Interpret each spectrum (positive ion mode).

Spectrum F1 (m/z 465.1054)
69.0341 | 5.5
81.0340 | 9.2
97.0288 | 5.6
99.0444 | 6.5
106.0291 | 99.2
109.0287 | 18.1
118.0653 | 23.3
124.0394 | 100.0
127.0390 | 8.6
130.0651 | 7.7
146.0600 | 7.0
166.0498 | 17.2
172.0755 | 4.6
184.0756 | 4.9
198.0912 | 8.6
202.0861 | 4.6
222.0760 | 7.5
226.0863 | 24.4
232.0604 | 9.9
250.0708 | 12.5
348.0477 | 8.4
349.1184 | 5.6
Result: Fragment formulas: 226.0863 C14H12NO2+, 124.0394 C6H6NO2+, 118.0653 C8H8N+, 106.0291 C6H4NO+. Tentatively O=C(OCC1OC(n2ccc3ccccc32)C(O)C(OP(=O)(O)O)C1O)c1cccnc1 or a related isomer (C20H21N2O9P, [M+H]+). Estimated probability 0.52. RT 8.3 min.
Candidates for C20H21N2O9P [M+H]+, with the chance of each: O=C(OCC1OC(n2ccc3ccccc32)C(O)C(OP(=O)(O)O)C1O)c1cccnc1 (0.40) | not listed (0.60)

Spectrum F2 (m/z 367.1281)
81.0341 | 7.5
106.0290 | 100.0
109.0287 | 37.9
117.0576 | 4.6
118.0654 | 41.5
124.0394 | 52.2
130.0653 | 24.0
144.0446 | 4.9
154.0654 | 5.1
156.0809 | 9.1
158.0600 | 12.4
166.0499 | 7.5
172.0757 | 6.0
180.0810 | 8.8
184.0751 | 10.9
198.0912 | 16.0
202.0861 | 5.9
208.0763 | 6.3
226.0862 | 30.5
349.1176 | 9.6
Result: Assigned ions: 124.0394 C6H6NO2+, 106.0290 C6H4NO+. Ion C20H19N2O5+, likely [M+H]+ of C20H18N2O5; structure open. Estimated probability 0.83. RT 8.3 min.

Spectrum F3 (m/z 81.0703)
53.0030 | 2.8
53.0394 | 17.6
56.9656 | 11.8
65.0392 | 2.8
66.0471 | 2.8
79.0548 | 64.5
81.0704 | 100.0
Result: Precursor loses C2H4 to 53.0394. Fragments with one fitting formula: 79.0548 C6H7+. No formula scored well. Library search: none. RT 8.4 min.

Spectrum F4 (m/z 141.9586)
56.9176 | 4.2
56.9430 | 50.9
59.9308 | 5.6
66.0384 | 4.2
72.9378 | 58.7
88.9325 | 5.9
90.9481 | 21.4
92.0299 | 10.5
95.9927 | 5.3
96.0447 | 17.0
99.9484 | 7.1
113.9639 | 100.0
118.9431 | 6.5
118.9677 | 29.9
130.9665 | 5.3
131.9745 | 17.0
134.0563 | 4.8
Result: Likely inorganic or metal-containing ion. Estimated probability 0.80. RT 8.4 min.

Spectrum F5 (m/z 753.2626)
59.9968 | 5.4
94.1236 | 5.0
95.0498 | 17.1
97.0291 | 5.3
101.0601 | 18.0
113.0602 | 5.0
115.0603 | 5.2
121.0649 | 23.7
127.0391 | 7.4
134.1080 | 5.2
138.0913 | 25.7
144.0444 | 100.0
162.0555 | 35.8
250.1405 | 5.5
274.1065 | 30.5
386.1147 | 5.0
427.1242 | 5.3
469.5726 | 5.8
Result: Fragments with one fitting formula: 144.0444 C9H6NO+, 127.0391 C6H7O3+, 121.0649 C8H9O+, 101.0601 C5H9O2+, 95.0498 C6H7O+. Ranked ion formulas (unconfirmed): C27H46N4NaO19+, score 0.10. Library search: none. RT 8.4 min.

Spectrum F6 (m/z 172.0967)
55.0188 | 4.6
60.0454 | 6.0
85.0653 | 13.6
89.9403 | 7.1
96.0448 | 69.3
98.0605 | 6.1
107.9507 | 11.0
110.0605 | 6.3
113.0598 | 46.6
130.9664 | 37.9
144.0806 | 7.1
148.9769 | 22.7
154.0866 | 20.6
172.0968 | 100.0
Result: Precursor loses H2O to 154.0866. Peaks explained: 154.0866 C8H12NO2+, 113.0598 C6H9O2+, 96.0448 C5H6NO+. Best ion formula, uncertain: C8H14NO3+. Estimated probability 0.62. RT 8.4 min.

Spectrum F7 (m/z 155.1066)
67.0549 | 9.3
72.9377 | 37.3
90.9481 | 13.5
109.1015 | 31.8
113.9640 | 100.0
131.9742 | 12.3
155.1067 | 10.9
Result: Precursor loses CH2O2 to 109.1015. Main product ions: 109.1015 C8H13+, 67.0549 C5H7+. Ion C9H15O2+, likely [M+H]+ of C9H14O2; structure open. Some main peaks are unassigned, so the spectrum may be mixed. RT 8.4 min.

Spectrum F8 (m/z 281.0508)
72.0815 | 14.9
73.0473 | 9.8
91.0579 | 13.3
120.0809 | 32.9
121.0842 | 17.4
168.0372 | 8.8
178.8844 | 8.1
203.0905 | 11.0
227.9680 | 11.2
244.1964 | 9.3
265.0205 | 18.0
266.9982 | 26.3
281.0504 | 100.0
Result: Likely siloxane background ion. This scan alone may not settle the call. Estimated probability 0.93. RT 8.5 min.

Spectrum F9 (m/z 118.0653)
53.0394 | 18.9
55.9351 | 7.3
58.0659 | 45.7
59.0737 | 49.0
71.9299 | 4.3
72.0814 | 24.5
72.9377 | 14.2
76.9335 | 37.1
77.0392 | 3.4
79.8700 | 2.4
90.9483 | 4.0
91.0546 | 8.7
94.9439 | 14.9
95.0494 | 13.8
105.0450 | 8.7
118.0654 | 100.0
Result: Precursor loses HCN to 91.0546. Ion formula C8H8N+; adduct and structure open. RT 8.5 min.

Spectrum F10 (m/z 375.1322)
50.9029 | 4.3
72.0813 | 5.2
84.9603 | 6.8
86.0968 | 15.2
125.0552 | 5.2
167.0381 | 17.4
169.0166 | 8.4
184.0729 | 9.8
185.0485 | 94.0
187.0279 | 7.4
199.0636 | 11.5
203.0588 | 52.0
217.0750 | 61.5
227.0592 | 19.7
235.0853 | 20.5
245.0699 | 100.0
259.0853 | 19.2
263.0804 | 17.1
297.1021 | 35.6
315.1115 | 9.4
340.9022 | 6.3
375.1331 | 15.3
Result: Likely metal adduct ion. Estimated probability 0.57. RT 8.5 min.

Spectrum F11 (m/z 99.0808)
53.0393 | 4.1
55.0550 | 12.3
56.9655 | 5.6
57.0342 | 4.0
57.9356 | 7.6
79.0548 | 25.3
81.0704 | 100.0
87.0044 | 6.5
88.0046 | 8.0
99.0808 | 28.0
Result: Precursor loses H2O to 81.0704. Fragments: 81.0704 C6H9+, 55.0550 C4H7+. Ion C6H11O+, likely [M+H]+ of C6H10O; structure open. Estimated probability 0.79. RT 8.6 min.
Candidates for C6H10O [M+H]+, with the chance of each: Cyclohexanone, O=C1CCCCC1 (0.10) | not listed (0.90)

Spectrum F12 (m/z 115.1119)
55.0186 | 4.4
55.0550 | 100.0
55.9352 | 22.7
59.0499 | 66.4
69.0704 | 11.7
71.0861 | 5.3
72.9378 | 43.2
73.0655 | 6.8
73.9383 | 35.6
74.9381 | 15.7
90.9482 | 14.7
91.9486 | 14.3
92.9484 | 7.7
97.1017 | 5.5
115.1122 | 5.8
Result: Precursor loses C2H6O to 69.0704, C4H8 to 59.0499. Main product ions: 59.0499 C3H7O+, 55.0550 C4H7+. Ion C7H15O+, likely [M+H]+ of C7H14O; structure open. Estimated probability 0.85. RT 8.6 min.
Candidates for C7H14O [M+H]+, with the chance of each: 5-Methyl-2-hexanone, CC(=O)CCC(C)C (0.20) | Heptanal, CCCCCCC=O (0.09) | 4-methyl-2-hexanone, CCC(C)CC(C)=O (0.06) | 3-Heptanone, CCCCC(=O)CC (0.05) | 5-Methylhexan-3-one, CCC(=O)CC(C)C (0.03) | not listed (0.57)

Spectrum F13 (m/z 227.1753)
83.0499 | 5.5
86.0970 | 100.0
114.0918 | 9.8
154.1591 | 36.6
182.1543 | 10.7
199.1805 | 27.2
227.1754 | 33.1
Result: Precursor loses CO to 199.1805, CH3NO to 182.1543. Fragment formulas: 199.1805 C11H23N2O+, 182.1543 C11H20NO+, 154.1591 C10H20N+, 114.0918 C6H12NO+, 86.0970 C5H12N+, 83.0499 C5H7O+. Tentatively Cyclo(L-leucyl-leucyl), CC(C)CC1NC(=O)C(CC(C)C)NC1=O or a related isomer (C12H22N2O2, [M+H]+). Estimated probability 0.50. RT 8.6 min.
Candidates for C12H22N2O2 [M+H]+, with the chance of each: Cyclo(L-leucyl-leucyl), CC(C)CC1NC(=O)C(CC(C)C)NC1=O (0.50) | Cyclo-(Leu-Ile), CCC(C)C1N=C(O)C(CC(C)C)N=C1O (0.04) | not listed (0.46)

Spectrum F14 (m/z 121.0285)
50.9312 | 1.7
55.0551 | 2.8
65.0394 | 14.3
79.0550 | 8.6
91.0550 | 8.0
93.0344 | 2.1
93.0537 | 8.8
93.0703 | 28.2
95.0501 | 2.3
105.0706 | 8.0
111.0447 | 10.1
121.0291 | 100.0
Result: Main product ions: 93.0344 C6H5O+, 65.0394 C5H5+. Ion formula C7H5O2+; adduct and structure open. RT 8.7 min.

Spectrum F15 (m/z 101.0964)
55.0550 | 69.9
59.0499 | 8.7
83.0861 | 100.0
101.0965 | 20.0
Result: Precursor loses H2O to 83.0861, C2H6O to 55.0550. Main product ions: 83.0861 C6H11+, 59.0499 C3H7O+, 55.0550 C4H7+. Ion C6H13O+, likely [M+H]+ of C6H12O; structure open. Estimated probability 0.74. RT 8.7 min.

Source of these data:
Organism or sample type: Caenorhabditis elegans
MS platform: Q Exactive HF
Material: worm body (endo-metabolome)
Method: MS2 acquisition: top5
Genotype: wild type (N2)
Dataset: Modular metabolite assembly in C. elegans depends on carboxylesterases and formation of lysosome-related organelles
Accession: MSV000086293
